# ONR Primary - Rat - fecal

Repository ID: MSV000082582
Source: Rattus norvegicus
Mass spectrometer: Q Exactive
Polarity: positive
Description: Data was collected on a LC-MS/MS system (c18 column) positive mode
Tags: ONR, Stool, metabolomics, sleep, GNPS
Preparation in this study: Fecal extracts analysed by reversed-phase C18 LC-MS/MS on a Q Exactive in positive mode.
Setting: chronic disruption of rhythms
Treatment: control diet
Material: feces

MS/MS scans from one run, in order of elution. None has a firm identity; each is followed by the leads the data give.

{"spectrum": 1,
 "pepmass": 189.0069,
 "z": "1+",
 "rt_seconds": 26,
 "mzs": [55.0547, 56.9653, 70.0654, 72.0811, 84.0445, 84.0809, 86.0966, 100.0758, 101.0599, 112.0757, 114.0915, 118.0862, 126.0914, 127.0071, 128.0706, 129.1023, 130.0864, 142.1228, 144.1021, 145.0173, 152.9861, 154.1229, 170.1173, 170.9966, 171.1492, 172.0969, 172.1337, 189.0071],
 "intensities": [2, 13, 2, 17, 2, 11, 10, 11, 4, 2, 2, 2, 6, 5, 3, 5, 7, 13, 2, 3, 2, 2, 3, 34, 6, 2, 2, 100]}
Neutral losses: H2O to 170.9966, CO2 to 145.0173, C5H8O4 to 56.9653. Low-mass fragments fit 84.0445 C4H6NO+. Formula: undetermined. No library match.

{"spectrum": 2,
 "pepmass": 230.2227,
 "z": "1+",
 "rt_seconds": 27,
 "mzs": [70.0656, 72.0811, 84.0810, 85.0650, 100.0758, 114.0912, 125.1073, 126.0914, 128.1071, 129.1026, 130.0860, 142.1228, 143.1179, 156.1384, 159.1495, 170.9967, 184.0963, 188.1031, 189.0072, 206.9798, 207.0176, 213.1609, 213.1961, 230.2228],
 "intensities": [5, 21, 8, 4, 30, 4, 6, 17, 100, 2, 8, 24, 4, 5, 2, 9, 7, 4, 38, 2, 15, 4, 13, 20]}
C12H28N3O+; most likely C12H27N3O as [M+H]+. No structure assigned. Estimated probability 0.88.
Structure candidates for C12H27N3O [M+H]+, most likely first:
0.15 CCCCC(=O)NCCCNCCCCN (in silico)
0.03 CC(C)CC(=O)NCCCNCCCCN (in silico)
0.82 none of these
Annotated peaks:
70.0656: C4H8N+
72.0811: C4H10N+
84.0810: C5H10N+
85.0650: C5H9O+
100.0758: C5H10NO+
114.0912: C6H12NO+
125.1073: C7H13N2+
126.0914: C7H12NO+
128.1071: C7H14NO+
142.1228: C8H16NO+ (loss of C4H12N2)
143.1179: C7H15N2O+ (loss of C5H13N)
156.1384: C9H18NO+ (loss of C3H10N2)
213.1961: C12H25N2O+ (loss of NH3)
230.2228: C12H28N3O+ precursor

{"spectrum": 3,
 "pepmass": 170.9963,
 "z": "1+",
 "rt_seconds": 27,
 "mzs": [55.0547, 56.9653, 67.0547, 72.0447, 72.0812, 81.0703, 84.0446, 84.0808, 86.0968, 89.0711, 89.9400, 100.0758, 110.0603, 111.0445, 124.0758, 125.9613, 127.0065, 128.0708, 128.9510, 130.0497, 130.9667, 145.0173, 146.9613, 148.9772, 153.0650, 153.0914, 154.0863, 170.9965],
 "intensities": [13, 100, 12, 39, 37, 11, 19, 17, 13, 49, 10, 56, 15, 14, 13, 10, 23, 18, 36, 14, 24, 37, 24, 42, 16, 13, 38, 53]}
Neutral losses: CO2 to 127.0065. Formula: undetermined. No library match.

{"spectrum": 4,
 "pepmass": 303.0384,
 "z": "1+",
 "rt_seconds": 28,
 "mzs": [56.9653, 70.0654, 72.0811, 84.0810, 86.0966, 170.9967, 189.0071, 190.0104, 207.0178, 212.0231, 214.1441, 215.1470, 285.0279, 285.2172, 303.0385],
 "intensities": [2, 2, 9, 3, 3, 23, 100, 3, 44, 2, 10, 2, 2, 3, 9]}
Neutral losses: C5H8O4 to 170.9967. Low-mass fragments fit 72.0811 C4H10N+. Formula: undetermined. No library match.

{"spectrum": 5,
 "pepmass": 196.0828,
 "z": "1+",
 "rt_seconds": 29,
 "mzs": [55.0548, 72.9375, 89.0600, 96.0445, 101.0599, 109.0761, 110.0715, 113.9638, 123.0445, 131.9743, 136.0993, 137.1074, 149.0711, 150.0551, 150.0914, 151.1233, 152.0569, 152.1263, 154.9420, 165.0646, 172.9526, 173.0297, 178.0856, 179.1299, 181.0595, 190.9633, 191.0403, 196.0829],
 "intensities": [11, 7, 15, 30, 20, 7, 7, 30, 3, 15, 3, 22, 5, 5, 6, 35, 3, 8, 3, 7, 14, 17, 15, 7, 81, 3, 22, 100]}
Best ion formula, uncertain: C7H10N5O2+.

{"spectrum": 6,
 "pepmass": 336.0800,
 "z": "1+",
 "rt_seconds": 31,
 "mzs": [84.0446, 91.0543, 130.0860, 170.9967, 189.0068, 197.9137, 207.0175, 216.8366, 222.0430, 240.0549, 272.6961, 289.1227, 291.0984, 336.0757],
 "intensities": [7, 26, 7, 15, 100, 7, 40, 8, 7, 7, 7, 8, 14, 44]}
Low-mass fragments fit 91.0543 C7H7+, 84.0446 C4H6NO+. Formula: undetermined. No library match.

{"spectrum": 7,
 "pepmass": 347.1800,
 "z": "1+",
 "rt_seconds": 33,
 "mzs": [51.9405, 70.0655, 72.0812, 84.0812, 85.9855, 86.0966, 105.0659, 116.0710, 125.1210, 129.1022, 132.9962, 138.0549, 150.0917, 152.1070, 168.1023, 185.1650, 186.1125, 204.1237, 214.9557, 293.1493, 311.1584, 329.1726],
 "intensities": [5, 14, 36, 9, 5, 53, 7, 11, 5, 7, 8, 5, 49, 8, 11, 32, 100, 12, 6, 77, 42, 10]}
C15H27N2O7+; most likely C15H26N2O7 as [M+H]+. No structure assigned. Class: Carboxylic acids and derivatives. Estimated probability 0.74.
Annotated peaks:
70.0655: C4H8N+
72.0812: C4H10N+
84.0812: C5H10N+
86.0966: C5H12N+
105.0659: C3H9N2O2+
116.0710: C5H10NO2+
129.1022: C6H13N2O+
138.0549: C7H8NO2+
150.0917: C9H12NO+
152.1070: C9H14NO+
168.1023: C9H14NO2+
185.1650: C10H21N2O+
186.1125: C9H16NO3+
204.1237: C9H18NO4+
293.1493: C15H21N2O4+ (loss of 3 H2O)

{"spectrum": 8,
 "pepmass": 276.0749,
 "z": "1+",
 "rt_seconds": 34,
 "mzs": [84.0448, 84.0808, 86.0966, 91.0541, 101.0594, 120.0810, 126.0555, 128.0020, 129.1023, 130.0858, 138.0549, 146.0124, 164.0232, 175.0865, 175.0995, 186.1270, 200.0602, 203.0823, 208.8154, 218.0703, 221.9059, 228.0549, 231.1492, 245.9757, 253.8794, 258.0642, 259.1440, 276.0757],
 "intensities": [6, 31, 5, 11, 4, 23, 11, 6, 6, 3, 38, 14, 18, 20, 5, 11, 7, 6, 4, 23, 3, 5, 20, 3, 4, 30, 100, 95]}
Neutral losses: H2O to 258.0642. Low-mass fragments fit 138.0549 C7H8NO2+, 129.1023 C6H13N2O+, 126.0555 C6H8NO2+, 120.0810 C8H10N+, 91.0541 C7H7+, 84.0808 C5H10N+, 84.0448 C4H6NO+. Formula: undetermined. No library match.
